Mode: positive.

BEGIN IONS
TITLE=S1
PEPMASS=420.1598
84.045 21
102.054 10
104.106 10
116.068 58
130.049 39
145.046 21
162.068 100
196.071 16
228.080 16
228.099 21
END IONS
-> By mass alone: 104.106 C5H14NO+, 102.054 C4H8NO2+, 84.045 C4H6NO+. Retention time: 441 s.

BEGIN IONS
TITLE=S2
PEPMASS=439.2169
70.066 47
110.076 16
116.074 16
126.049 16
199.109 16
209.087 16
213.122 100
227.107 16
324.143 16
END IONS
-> Likely formula C20H30N4O7 ([M+H]+, ion C20H31N4O7+). Confidence 0.80. Retention time: 443 s.
Chance of each structure for C20H30N4O7 [M+H]+: 11% O=C(O)CCC(NC(=O)C1CCCN1)C(=O)N1CCCC1C(=O)N1CCCC1C(=O)O (in silico); 8% NC(CCC(=O)O)C(=O)N1CCCC1C(=O)N1CCCC1C(=O)N1CCCC1C(=O)O (in silico); 81% something else
Fragment ions: m/z 70.066 C4H8N+; m/z 199.109 C9H15N2O3+; m/z 209.087 C5H13N4O5+; m/z 213.122 C10H17N2O3+; m/z 227.107 C15H15O2+; m/z 324.143 C16H22NO6+ (loss of C4H9N3O)

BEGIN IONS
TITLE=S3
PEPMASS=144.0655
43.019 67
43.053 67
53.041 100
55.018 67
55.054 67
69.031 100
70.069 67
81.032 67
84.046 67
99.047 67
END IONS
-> Ion formula C6H10NO3+; adduct and structure open. Much of the strong signal is not assigned to this ion. Retention time: 442 s.

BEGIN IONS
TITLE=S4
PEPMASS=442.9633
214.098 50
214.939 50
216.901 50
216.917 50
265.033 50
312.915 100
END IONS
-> [M+K]+ of C9H14N2O12P2, probably Uridine 5'-diphosphate, O=c1ccn(C2OC(COP(=O)(O)OP(=O)(O)O)C(O)C2O)c(=O)[nH]1. Likely class: Pyrimidine nucleotides. Another ion of the same compound would help confirm this. Confidence 0.82. Retention time: 441 s.

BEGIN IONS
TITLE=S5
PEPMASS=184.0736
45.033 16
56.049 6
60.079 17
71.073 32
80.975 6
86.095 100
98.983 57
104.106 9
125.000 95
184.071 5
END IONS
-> Ion formula C5H15NO4P+; adduct and structure open. Confidence 1.00. Retention time: 445 s.
Fragment ions: m/z 45.033 C2H5O+ (loss of C3H10NO3P); m/z 56.049 C3H6N+ (loss of C2H9O4P); m/z 80.975 H2O3P+ (loss of C5H13NO); m/z 98.983 H4O4P+ (loss of C5H11N); m/z 104.106 C5H14NO+ (loss of HPO3); m/z 125.000 C2H6O4P+ (loss of C3H9N)

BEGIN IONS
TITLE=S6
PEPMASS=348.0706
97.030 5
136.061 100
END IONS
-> [M+H]+ of C10H14N5O7P; a weak lead is adenosine 5'-monophosphate, Nc1ncnc2c1ncn2C1OC(COP(=O)(O)O)C(O)C1O or something close to it. Confidence 0.61. Retention time: 445 s.
Chance of each structure for C10H14N5O7P [M+H]+: 48% adenosine 5'-monophosphate, Nc1ncnc2c1ncn2C1OC(COP(=O)(O)O)C(O)C1O; 52% something else

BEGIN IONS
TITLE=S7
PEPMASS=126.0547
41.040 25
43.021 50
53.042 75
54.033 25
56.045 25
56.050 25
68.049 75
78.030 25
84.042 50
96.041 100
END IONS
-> Best ion formula, uncertain: C6H8NO2+. Much of the strong signal is not assigned to this ion. Retention time: 442 s.

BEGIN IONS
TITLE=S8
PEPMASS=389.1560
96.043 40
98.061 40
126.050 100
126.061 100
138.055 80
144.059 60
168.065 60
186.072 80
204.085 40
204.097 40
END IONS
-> Best ion formula, uncertain: C16H25N2O9+. This scan alone may not settle the call. Much of the strong signal is not assigned to this ion. Retention time: 442 s.

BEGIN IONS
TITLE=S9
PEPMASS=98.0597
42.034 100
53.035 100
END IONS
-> Best ion formula, uncertain: C5H8NO+. Possibly formed in the source. Confidence 0.75. Retention time: 442 s.
Fragment ions: m/z 42.034 C2H4N+ (loss of C3H4O)

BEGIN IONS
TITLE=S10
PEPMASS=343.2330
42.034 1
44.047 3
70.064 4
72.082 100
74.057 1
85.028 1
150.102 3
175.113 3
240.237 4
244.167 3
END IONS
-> Best ion formula, uncertain: C16H31N4O4+. This spectrum alone may not be enough to confirm it. Confidence 0.66. Retention time: 445 s.
Fragment ions: m/z 72.082 C4H10N+

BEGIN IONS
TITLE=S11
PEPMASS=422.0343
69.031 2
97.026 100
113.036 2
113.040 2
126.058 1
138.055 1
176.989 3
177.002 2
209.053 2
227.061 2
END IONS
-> [M+NH4]+ of C9H14N2O12P2, probably Uridine 5'-diphosphate, O=c1ccn(C2OC(COP(=O)(O)OP(=O)(O)O)C(O)C2O)c(=O)[nH]1. Likely class: Pyrimidine nucleotides. Confidence 0.87. Retention time: 441 s.
Chance of each structure for C9H14N2O12P2 [M+NH4]+: 87% Uridine 5'-diphosphate, O=c1ccn(C2OC(COP(=O)(O)OP(=O)(O)O)C(O)C2O)c(=O)[nH]1; 13% something else

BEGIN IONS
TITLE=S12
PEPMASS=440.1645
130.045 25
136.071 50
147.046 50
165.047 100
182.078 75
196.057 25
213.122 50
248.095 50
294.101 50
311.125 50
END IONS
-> Best ion formula, uncertain: C19H26N3O9+. Confidence 0.74. Retention time: 443 s.
Chance of each structure for C19H25N3O9 [M+H]+: 9% Glu-Glu-Tyr, NC(CCC(=O)O)C(=O)NC(CCC(=O)O)C(=O)NC(Cc1ccc(O)cc1)C(=O)O; 8% NC(CCC(=O)NC(CCC(=O)NC(Cc1ccc(O)cc1)C(=O)O)C(=O)O)C(=O)O (in silico); 6% NC(CCC(=O)NC(CCC(=O)O)C(=O)NC(Cc1ccc(O)cc1)C(=O)O)C(=O)O (in silico); 77% something else
Fragment ions: m/z 136.071 C3H10N3O3+; m/z 182.078 C4H12N3O5+; m/z 196.057 C4H10N3O6+; m/z 213.122 C10H17N2O3+; m/z 311.125 C14H19N2O6+ (loss of C5H7NO3)

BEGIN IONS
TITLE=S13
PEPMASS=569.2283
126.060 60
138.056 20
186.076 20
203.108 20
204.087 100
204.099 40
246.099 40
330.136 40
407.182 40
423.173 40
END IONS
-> Best ion formula, uncertain: C22H33N8O10+. Another ion of the same compound would help confirm this. Confidence 0.59. Retention time: 443 s.
Fragment ions: m/z 203.108 C13H15O2+; m/z 423.173 C16H23N8O6+ (loss of C6H10O4)

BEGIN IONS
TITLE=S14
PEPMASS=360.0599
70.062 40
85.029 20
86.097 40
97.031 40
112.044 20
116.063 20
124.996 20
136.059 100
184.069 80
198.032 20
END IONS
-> By mass alone: 86.097 C5H12N+, 85.029 C4H5O2+. Retention time: 445 s.

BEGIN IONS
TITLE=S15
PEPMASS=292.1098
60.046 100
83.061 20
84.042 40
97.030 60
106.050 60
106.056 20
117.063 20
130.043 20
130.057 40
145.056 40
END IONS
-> Losses from the precursor: C6H10O5 to 130.057. By mass alone: 83.061 C4H7N2+. Retention time: 444 s.

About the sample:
Organism or sample type: Homo sapiens
MS platform: ABI Sciex 6600 TripleTOF
Genotype: circLARP2 knockout
Strain: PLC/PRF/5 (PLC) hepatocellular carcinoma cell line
Material: Cultured cells
This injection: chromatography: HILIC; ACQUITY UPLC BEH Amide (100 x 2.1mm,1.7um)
Data set: A Mammalian Conserved Circular RNA CircLARP2 Regulates Hepatocellular Carcinoma Metastasis and Lipid Metabolism (Part 1)
